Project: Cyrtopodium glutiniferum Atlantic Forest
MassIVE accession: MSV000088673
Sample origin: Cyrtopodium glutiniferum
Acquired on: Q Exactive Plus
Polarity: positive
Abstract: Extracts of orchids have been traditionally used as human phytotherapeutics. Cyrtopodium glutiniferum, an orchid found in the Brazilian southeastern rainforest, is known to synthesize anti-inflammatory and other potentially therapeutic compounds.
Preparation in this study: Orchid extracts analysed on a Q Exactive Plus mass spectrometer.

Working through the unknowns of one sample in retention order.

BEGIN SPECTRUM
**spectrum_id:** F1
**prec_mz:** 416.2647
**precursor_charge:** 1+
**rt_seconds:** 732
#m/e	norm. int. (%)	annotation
79.0549	8	C6H7+
81.0704	13	C6H9+
84.0814	12	C5H10N+
103.0548	13	C8H7+
106.0505	17	C3H8NO3+
107.0496	39	C7H7O+
131.0494	12	C9H7O+
145.0647	12	C10H9O+
163.0755	16	C10H11O2+
167.0708	86	C9H11O3+
173.0607	17	C11H9O2+
181.0500	100	C9H9O4+
191.0707	63	C11H11O3+
217.0862	71	C13H13O3+
END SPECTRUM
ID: Ion C21H38NO7+, likely [M+H]+ of C21H37NO7; structure open.

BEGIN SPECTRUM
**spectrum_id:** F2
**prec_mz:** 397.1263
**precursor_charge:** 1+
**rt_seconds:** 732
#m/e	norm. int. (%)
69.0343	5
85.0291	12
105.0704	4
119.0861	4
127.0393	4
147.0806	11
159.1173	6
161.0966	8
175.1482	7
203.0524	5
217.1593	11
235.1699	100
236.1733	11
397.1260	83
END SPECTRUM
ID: Composition C20H22NaO7+; not identified further. Another ion of the same compound would help confirm this.

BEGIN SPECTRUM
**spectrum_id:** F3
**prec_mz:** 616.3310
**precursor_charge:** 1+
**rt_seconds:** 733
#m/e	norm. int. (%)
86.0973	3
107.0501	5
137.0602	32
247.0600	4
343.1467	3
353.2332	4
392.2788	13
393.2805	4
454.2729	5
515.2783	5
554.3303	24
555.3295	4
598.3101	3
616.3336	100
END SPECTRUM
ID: Fragments with one fitting formula: 107.0501 C7H7O+, 86.0973 C5H12N+.

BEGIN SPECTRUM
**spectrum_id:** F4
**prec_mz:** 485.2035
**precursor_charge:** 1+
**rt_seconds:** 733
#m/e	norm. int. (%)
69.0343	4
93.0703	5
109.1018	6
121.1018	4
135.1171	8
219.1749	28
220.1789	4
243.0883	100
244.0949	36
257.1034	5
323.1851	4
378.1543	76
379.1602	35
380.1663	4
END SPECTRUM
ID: Fragments with one fitting formula: 135.1171 C10H15+, 109.1018 C8H13+, 93.0703 C7H9+.

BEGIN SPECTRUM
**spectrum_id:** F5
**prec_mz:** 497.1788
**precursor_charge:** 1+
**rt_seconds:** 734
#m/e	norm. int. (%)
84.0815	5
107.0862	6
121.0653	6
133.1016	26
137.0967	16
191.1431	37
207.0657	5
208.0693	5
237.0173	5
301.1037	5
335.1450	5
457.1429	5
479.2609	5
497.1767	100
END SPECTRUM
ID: Fragments with one fitting formula: 137.0967 C9H13O+, 133.1016 C10H13+, 121.0653 C8H9O+, 107.0862 C8H11+, 84.0815 C5H10N+.

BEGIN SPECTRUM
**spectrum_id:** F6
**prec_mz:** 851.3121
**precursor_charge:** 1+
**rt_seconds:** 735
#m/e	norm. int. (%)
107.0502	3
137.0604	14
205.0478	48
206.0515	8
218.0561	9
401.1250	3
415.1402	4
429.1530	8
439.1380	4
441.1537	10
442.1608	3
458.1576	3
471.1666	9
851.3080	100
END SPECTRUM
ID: Fragments with one fitting formula: 137.0604 C8H9O2+, 107.0502 C7H7O+.

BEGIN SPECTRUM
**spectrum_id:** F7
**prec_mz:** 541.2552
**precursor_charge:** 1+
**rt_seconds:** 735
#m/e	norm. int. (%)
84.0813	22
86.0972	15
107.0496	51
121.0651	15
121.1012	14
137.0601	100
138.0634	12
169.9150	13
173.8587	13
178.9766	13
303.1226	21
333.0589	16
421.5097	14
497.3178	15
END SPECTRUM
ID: Fragments with one fitting formula: 121.0651 C8H9O+, 107.0496 C7H7O+, 86.0972 C5H12N+, 84.0813 C5H10N+. Commonly read as 86.0972 (leucine or isoleucine immonium), 84.0813 (lysine or pipecolate immonium), though other structures fit.

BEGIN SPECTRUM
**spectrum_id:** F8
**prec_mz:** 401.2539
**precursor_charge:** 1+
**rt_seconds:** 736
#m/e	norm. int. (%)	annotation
72.0815	10
81.0706	22	C6H9+
85.0291	10	C4H5O2+
93.0705	14	C7H9+
95.0863	14	C7H11+
107.0863	18	C8H11+
109.1016	11	C8H13+
119.0861	100	C9H11+
121.1017	10	C9H13+
123.1169	11	C9H15+
133.1014	10	C10H13+
135.1177	19	C10H15+
149.1329	10	C11H17+
221.1908	10	C15H25O+
END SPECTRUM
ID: Ion C21H37O7+, likely [M+H]+ of C21H36O7; structure open.
